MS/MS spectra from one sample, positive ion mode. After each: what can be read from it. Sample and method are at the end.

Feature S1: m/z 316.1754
102.091|100.0(C5H12NO+) 111.044|39.3(C6H7O2+) 123.117|30.8(C9H15+) 200.810|20.8 216.124|34.0
Annotation: Best ion formula, uncertain: C15H26NO6+. The spectrum may be mixed. Elutes at 1.8 min. CE 30.

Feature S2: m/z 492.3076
59.060|29.0 60.080|7.0(C3H10N+) 88.112|9.5(C5H14N+) 99.045|7.7(C5H7O2+) 102.091|15.0(C5H12NO+) 104.107|58.2(C5H14NO+) 119.085|15.0(C9H11+) 123.117|15.8(C9H15+) 184.073|100.0(C5H15NO4P+) 193.138|11.2 202.108|15.6 216.126|8.0 363.173|11.3 407.005|7.1 492.308|19.9(C24H47NO7P+ (precursor))
Annotation: Tentatively the lipid LPC 16:2 (C24H46NO7P, [M+H]+). The spectrum may be mixed. Elutes at 1.7 min. CE 30.

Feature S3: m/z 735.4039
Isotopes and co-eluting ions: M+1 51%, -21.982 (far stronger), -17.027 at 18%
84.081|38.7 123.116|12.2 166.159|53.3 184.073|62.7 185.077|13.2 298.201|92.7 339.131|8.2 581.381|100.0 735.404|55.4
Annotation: Small ions: 166.159 C11H20N+, 123.116 C9H15+, 84.081 C5H10N+. Possible markers: 84.081 (lysine or pipecolate immonium). Elutes at 1.8 min. CE 30.

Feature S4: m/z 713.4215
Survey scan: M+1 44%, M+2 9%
84.081|6.5(C5H10N+) 123.117|19.1(C9H15+) 159.065|6.7(C7H11O4+) 166.159|5.8(C11H20N+) 216.123|100.0(C10H18NO4+) 242.138|5.1(C12H20NO4+) 285.181|5.7(C14H25N2O4+) 298.201|33.5(C16H28NO4+) 499.301|19.3(C25H43N2O8+) 713.421|42.7(C36H61N2O12+ (precursor))
Annotation: Best ion formula, uncertain: C36H61N2O12+. Elutes at 1.8 min. CE 30.

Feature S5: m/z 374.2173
88.112|100.0(C5H14N+) 97.064|62.9(C6H9O+) 99.043|77.8(C5H7O2+) 135.879|51.7
Annotation: Best ion formula, uncertain: C18H32NO7+. The spectrum may be mixed. Elutes at 1.8 min. CE 30.

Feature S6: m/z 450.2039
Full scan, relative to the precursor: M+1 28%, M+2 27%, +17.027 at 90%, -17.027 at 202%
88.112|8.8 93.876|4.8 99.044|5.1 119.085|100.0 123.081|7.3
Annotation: Small ions: 119.085 C9H11+, 99.044 C5H7O2+, 88.112 C5H14N+. Formula candidates: C23H33NO6P+ (score 0.43, explains 89%). Elutes at 1.8 min. CE 30.

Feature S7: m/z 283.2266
66.010|58.2(C4H2O+•) 69.070|67.8(C5H9+) 95.085|76.5(C7H11+) 111.081|100.0(C7H11O+) 118.002|76.9 163.148|73.7(C12H19+) 190.917|62.5
Annotation: Best ion formula, uncertain: C17H31O3+. The spectrum may be mixed. Elutes at 1.8 min. CE 30.
Chance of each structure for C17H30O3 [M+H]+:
CC1CC2(C)COC1C(C)C21OC(C)C(C)C(O)C1C 0.10
CC(=CCCOC(=O)C(C)(C)C)CCC(C=O)C(C)C 0.06
none of these 0.84

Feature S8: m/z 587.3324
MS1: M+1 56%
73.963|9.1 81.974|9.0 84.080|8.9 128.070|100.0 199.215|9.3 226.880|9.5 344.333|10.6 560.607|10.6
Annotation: Small ions: 128.070 C6H10NO2+, 84.080 C5H10N+. Formula candidates: C32H47N2O8+ (score 0.12, explains 41%). Elutes at 1.7 min. CE 30.

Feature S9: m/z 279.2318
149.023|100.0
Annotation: Composition C18H31O2+; not identified further. This scan alone may not settle the call. Some main peaks are unassigned, so the spectrum may be mixed. The spectrum may be mixed. Elutes at 1.8 min. CE 30.

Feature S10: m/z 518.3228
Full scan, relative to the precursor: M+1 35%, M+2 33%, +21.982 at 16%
184.073|100.0(C5H15NO4P+)
Annotation: Likely the lipid LPC 18:3 (C26H48NO7P, [M+H]+). Elutes at 1.7 min. CE 30.

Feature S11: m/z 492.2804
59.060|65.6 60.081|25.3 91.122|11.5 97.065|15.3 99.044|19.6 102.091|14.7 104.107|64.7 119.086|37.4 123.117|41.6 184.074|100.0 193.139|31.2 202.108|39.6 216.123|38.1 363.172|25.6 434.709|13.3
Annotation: Small ions: 123.117 C9H15+, 119.086 C9H11+, 104.107 C5H14NO+, 102.091 C5H12NO+, 99.044 C5H7O2+, 97.065 C6H9O+, 60.081 C3H10N+, 59.060 C2H7N2+. Possible markers: 104.107 (choline). The spectrum may be mixed. Elutes at 1.8 min. CE 30.

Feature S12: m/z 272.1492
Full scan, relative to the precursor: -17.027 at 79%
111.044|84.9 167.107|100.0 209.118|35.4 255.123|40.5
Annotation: Composition C13H22NO5+; not identified further. This scan alone may not settle the call. Elutes at 1.8 min. CE 30.

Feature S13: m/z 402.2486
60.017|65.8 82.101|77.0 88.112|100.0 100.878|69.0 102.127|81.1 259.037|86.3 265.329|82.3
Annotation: Best ion formula, uncertain: C20H36NO7+. This scan alone may not settle the call. Some main peaks are unassigned, so the spectrum may be mixed. The spectrum may be mixed. Elutes at 1.8 min. CE 30.

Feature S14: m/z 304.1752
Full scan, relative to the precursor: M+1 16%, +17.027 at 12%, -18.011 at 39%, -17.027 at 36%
74.047|68.9 78.075|59.3 101.120|68.0 110.096|100.0(C7H12N+)
Annotation: Best ion formula, uncertain: C14H26NO6+. This scan alone may not settle the call. Elutes at 1.8 min. CE 30.

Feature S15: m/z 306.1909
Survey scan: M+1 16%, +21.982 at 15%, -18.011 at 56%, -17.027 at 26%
63.068|37.0 113.060|100.0(C6H9O2+) 241.773|34.7
Annotation: Composition C14H28NO6+; not identified further. This scan alone may not settle the call. Elutes at 1.8 min. CE 30.
Chance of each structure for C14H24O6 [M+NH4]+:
triethyl pentane-1,3,5-tricarboxylate, CCOC(=O)CCC(CCC(=O)OCC)C(=O)OCC 0.08
triethyl 1,2-dimethylpropane-1,1,3-tricarboxylate, CCOC(=O)CC(C)C(C)(C(=O)OCC)C(=O)OCC 0.03
none of these 0.89

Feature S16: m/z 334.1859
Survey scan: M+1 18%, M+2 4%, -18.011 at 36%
69.070|38.0(C5H9+) 84.090|30.6 95.085|42.7(C7H11+) 97.065|100.0(C6H9O+) 99.044|45.1(C5H7O2+) 101.060|75.4(C5H9O2+) 113.060|91.9(C6H9O2+) 115.075|41.3(C6H11O2+) 120.058|62.8(C8H8O+•) 123.117|46.2(C9H15+) 131.070|53.7(C6H11O3+) 169.086|45.4(C9H13O3+) 197.778|32.1 302.973|31.5
Annotation: Likely formula C15H24O7 ([M+NH4]+, ion C15H28NO7+). This scan alone may not settle the call. Elutes at 1.8 min. CE 30.

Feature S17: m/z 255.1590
62.060|62.3 95.085|96.4(C7H11+) 109.101|100.0(C8H13+) 111.044|73.3(C6H7O2+) 123.117|86.8(C9H15+) 127.112|57.9(C8H15O+) 149.134|62.6 175.011|71.2
Annotation: Best ion formula, uncertain: C14H23O4+. This scan alone may not settle the call. The spectrum may be mixed. Elutes at 1.8 min. CE 30.

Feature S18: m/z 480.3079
86.097|7.4(C5H12N+) 97.065|4.2(C6H9O+) 104.107|38.9(C5H14NO+) 119.085|57.9(C9H11+) 184.073|100.0(C5H15NO4P+) 312.218|4.2 462.297|6.0(C23H45NO6P+ (loss of H2O)) 480.312|16.8(C23H47NO7P+ (precursor))
Annotation: Likely formula C23H46NO7P ([M+H]+, ion C23H47NO7P+). Likely class: Glycerophospholipids. The spectrum may be mixed. Elutes at 1.8 min. CE 30.

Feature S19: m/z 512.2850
88.112|86.6 89.059|96.9(C4H9O2+) 101.060|100.0(C5H9O2+) 133.086|66.9(C6H13O3+) 143.134|74.7 294.271|91.0
Annotation: Best ion formula, uncertain: C26H42NO9+. This scan alone may not settle the call. The spectrum may be mixed. Elutes at 1.8 min. CE 30.

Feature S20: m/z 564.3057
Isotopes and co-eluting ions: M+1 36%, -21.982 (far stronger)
86.096|16.4(C5H12N+) 104.107|66.8(C5H14NO+) 146.982|32.4(C2H5NaO4P+) 381.238|9.2 505.232|100.0(C25H39NaO7P+ (loss of C3H9N)) 506.236|6.4 564.310|8.2(C28H48NNaO7P+ (precursor))
Annotation: Likely the lipid LPC 20:5 (C28H48NO7P, [M+Na]+). Elutes at 1.8 min. CE 30.

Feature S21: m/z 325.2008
77.051|36.5 83.085|44.9(C6H11+) 83.991|36.0 95.085|47.8(C7H11+) 109.101|70.7(C8H13+) 111.080|53.0(C7H11O+) 111.117|42.5(C8H15+) 121.102|38.2(C9H13+) 127.112|100.0(C8H15O+) 151.148|43.2(C11H19+) 153.128|39.9(C10H17O+) 163.148|76.1(C12H19+) 181.160|46.7 306.227|34.8
Annotation: Best ion formula, uncertain: C18H29O5+. This scan alone may not settle the call. The spectrum may be mixed. Elutes at 1.8 min. CE 30.
Chance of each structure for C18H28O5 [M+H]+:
Hymeglusin, CC(=CC(=O)O)C=C(C)CC(C)CCCCC1OC(=O)C1CO 0.13
none of these 0.87

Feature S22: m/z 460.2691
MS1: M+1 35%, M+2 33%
88.112|16.5(C5H14N+) 102.127|7.9(C6H16N+) 119.085|100.0(C9H11+) 129.055|6.2(C6H9O3+) 135.080|37.4(C9H11O+)
Annotation: Best ion formula, uncertain: C26H38NO6+. Elutes at 1.8 min. CE 30.

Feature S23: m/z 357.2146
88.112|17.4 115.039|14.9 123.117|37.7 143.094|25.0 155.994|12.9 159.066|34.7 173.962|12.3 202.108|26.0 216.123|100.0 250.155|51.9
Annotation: Small ions: 123.117 C9H15+, 115.039 C5H7O3+, 88.112 C5H14N+. The spectrum may be mixed. Elutes at 1.8 min. CE 30.

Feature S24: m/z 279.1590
149.023|100.0(C8H5O3+)
Annotation: Likely formula C16H22O4 ([M+H]+, ion C16H23O4+). Likely class: Benzene and substituted derivatives. The spectrum may be mixed. Elutes at 1.8 min. CE 30.
Chance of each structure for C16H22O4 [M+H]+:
Diisobutyl phthalate, CC(C)COC(=O)c1ccccc1C(=O)OCC(C)C 0.26
Dibutyl phthalate, CCCCOC(=O)c1ccccc1C(=O)OCCCC 0.13
Octyl hydrogen phthalate, CCCCCCCCOC(=O)c1ccccc1C(=O)O 0.04
none of these 0.57

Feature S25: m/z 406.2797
88.112|95.2(C5H14N+) 113.060|87.8(C6H9O2+) 123.081|100.0(C8H11O+) 169.086|84.7(C9H13O3+) 206.824|87.5
Annotation: Best ion formula, uncertain: C20H40NO7+. This scan alone may not settle the call. The spectrum may be mixed. Elutes at 1.8 min. CE 30.

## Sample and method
Sample origin: Caenorhabditis elegans
Instrument: Thermo Orbitrap ID-X Tribrid
Sample metadata: material: whole worms (day 1 adults); time: day 1 adult; method: positive mode lipidomics, C18; genotype: osm-8(dr170) ptr-23(dr180) double mutant; medium: NGM plates with OP50, 51 mM NaCl; chromatography: Reversed phase; Thermo Accucore Vanquish C18+ UHPLC (100 x 2.1mm, 1.5um)
Dataset: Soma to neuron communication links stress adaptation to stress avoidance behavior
